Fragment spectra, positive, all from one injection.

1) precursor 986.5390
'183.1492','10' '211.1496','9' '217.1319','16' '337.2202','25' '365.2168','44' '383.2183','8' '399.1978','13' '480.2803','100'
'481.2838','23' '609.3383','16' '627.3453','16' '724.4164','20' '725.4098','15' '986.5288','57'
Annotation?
Best ion formula, uncertain: C51H72N9O11+. This scan alone may not settle the call. Elutes at 5.1 min.

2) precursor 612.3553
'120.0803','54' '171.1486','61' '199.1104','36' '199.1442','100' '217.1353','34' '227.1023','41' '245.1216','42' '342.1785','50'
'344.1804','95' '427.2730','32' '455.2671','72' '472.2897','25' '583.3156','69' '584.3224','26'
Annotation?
Losses from the precursor: C2H4 to 584.3224. Fragments with one fitting formula: 120.0803 C8H10N+. Commonly read as 120.0803 (phenylalanine immonium), though other structures fit. No confident formula. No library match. Elutes at 5.3 min.

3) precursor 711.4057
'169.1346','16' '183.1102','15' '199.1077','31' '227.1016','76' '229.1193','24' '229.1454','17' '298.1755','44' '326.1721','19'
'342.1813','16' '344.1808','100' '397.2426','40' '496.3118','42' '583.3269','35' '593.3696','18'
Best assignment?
No confident formula. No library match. Elutes at 5.4 min.

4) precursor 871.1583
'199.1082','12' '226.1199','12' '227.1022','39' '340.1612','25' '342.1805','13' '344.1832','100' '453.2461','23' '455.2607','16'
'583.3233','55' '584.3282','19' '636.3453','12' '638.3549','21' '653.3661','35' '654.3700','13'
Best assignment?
No confident formula. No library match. Elutes at 5.8 min.

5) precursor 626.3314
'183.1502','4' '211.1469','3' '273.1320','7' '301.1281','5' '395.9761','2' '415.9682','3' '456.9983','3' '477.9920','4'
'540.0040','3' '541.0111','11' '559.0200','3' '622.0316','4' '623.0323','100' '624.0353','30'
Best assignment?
Best ion formula, uncertain: C31H44N7O7+. Some main peaks are unassigned, so the spectrum may be mixed. Elutes at 5.9 min.

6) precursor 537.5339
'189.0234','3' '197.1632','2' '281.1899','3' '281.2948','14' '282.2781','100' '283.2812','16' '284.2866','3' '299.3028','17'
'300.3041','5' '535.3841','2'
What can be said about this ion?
[M+H]+ of C34H68N2O2; a weak lead is N-[2-(hexadecanoylamino)ethyl]hexadecanamide, CCCCCCCCCCCCCCCC(=O)NCCNC(=O)CCCCCCCCCCCCCCC or something close to it. Elutes at 6.4 min.
Candidates for C34H68N2O2 [M+H]+, with the chance of each: N-[2-(hexadecanoylamino)ethyl]hexadecanamide, CCCCCCCCCCCCCCCC(=O)NCCNC(=O)CCCCCCCCCCCCCCC 68% | not listed 32%

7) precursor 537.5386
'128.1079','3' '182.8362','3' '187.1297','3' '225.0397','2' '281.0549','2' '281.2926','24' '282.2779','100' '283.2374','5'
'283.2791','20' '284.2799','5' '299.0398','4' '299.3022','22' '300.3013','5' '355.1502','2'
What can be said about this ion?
Fragments: 299.3022 C18H39N2O+, 283.2374 C16H31N2O2+, 282.2779 C18H36NO+, 281.2926 C18H37N2+. [M+H]+ of C34H68N2O2; a weak lead is N-[2-(hexadecanoylamino)ethyl]hexadecanamide, CCCCCCCCCCCCCCCC(=O)NCCNC(=O)CCCCCCCCCCCCCCC or something close to it. Elutes at 6.4 min.
Candidates for C34H68N2O2 [M+H]+, with the chance of each: N-[2-(hexadecanoylamino)ethyl]hexadecanamide, CCCCCCCCCCCCCCCC(=O)NCCNC(=O)CCCCCCCCCCCCCCC 67% | not listed 33%

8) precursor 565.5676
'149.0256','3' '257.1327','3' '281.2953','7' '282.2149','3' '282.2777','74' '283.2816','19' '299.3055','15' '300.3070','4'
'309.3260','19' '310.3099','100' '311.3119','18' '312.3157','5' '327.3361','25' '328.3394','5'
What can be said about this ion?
Likely N-[2-(hexadecanoylamino)ethyl]octadecanamide, CCCCCCCCCCCCCCCCCC(=O)NCCNC(=O)CCCCCCCCCCCCCCC or a close isomer (C36H72N2O2, [M+H]+). Class: Fatty Acyls. Elutes at 6.5 min.
Candidates for C36H72N2O2 [M+H]+, with the chance of each: N-[2-(hexadecanoylamino)ethyl]octadecanamide, CCCCCCCCCCCCCCCCCC(=O)NCCNC(=O)CCCCCCCCCCCCCCC 73% | not listed 27%

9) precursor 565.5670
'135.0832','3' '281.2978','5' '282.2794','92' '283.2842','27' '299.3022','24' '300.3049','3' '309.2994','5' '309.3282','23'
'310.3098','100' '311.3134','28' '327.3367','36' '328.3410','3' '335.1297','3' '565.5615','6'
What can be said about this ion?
Likely N-[2-(hexadecanoylamino)ethyl]octadecanamide, CCCCCCCCCCCCCCCCCC(=O)NCCNC(=O)CCCCCCCCCCCCCCC or a close isomer (C36H72N2O2, [M+H]+). Elutes at 6.6 min.
Candidates for C36H72N2O2 [M+H]+, with the chance of each: N-[2-(hexadecanoylamino)ethyl]octadecanamide, CCCCCCCCCCCCCCCCCC(=O)NCCNC(=O)CCCCCCCCCCCCCCC 73% | not listed 27%

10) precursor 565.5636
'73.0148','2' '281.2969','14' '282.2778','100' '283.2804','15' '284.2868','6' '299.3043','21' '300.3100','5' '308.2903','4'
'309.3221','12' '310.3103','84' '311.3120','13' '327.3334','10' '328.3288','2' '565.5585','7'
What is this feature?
Likely N-[2-(hexadecanoylamino)ethyl]octadecanamide, CCCCCCCCCCCCCCCCCC(=O)NCCNC(=O)CCCCCCCCCCCCCCC or a close isomer (C36H72N2O2, [M+H]+). Class: Fatty Acyls. Elutes at 6.6 min.
Candidates for C36H72N2O2 [M+H]+, with the chance of each: N-[2-(hexadecanoylamino)ethyl]octadecanamide, CCCCCCCCCCCCCCCCCC(=O)NCCNC(=O)CCCCCCCCCCCCCCC 73% | not listed 27%

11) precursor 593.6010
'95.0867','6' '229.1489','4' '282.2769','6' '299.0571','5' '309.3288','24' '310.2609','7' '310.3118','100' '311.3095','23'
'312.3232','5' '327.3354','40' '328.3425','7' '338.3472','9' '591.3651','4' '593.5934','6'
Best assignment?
Best ion formula, uncertain: C38H77N2O2+. This scan alone may not settle the call. Elutes at 6.6 min.

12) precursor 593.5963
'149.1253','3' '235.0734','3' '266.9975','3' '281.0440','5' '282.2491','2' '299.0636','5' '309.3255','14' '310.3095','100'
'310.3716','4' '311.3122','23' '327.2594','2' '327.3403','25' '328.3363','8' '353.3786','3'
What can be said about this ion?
Likely CCCCCCCCCCCCCCCCCC(=O)NCCNC(=O)CCCCCCCCCCCCCCCCC or a close isomer (C38H76N2O2, [M+H]+). Elutes at 6.7 min.
Candidates for C38H76N2O2 [M+H]+, with the chance of each: CCCCCCCCCCCCCCCCCC(=O)NCCNC(=O)CCCCCCCCCCCCCCCCC 74% | not listed 26%

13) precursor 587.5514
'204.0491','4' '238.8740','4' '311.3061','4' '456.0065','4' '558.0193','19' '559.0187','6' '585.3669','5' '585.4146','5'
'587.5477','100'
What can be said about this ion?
The ion is C36H72N2NaO2+. Another ion of the same compound would help confirm this. Elutes at 6.7 min.

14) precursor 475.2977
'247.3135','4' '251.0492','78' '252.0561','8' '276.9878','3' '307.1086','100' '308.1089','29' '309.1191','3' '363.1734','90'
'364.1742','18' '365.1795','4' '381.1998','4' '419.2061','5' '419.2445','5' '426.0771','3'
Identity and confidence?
C28H44O4P+; most likely C28H43O4P as [M+H]+. No structure assigned. Elutes at 6.7 min.

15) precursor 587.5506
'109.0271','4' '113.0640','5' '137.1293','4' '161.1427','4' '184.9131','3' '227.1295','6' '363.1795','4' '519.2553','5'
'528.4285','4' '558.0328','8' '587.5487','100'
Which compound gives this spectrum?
The ion is C36H72N2NaO2+. Another ion of the same compound would help confirm this. Elutes at 6.8 min.

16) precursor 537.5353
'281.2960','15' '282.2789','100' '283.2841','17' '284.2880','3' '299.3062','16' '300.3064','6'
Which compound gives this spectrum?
[M+H]+ of C34H68N2O2; a weak lead is N-[2-(hexadecanoylamino)ethyl]hexadecanamide, CCCCCCCCCCCCCCCC(=O)NCCNC(=O)CCCCCCCCCCCCCCC or something close to it. Elutes at 6.9 min.
Candidates for C34H68N2O2 [M+H]+, with the chance of each: N-[2-(hexadecanoylamino)ethyl]hexadecanamide, CCCCCCCCCCCCCCCC(=O)NCCNC(=O)CCCCCCCCCCCCCCC 68% | not listed 32%

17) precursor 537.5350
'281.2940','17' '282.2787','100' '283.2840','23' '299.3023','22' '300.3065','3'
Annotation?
[M+H]+ of C34H68N2O2; a weak lead is N-[2-(hexadecanoylamino)ethyl]hexadecanamide, CCCCCCCCCCCCCCCC(=O)NCCNC(=O)CCCCCCCCCCCCCCC or something close to it. Class: Fatty Acyls. Elutes at 7.0 min.
Candidates for C34H68N2O2 [M+H]+, with the chance of each: N-[2-(hexadecanoylamino)ethyl]hexadecanamide, CCCCCCCCCCCCCCCC(=O)NCCNC(=O)CCCCCCCCCCCCCCC 68% | not listed 32%

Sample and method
Organism: Staphylococcus aureus
Acquired on: impact
Study design: Untargeted LC-MS/MS metabolomics of Staphylococcus aureus strains grown in liquid culture in two media, CA-MHB and RPMI with 10% LB. Cultures were sampled at several time points across growth, which supports comparisons of medium and strain.
Medium: RPMI + 10% LB
Strain: D592
Time: 3.00 h
Method: positive polarity, MS2
Title: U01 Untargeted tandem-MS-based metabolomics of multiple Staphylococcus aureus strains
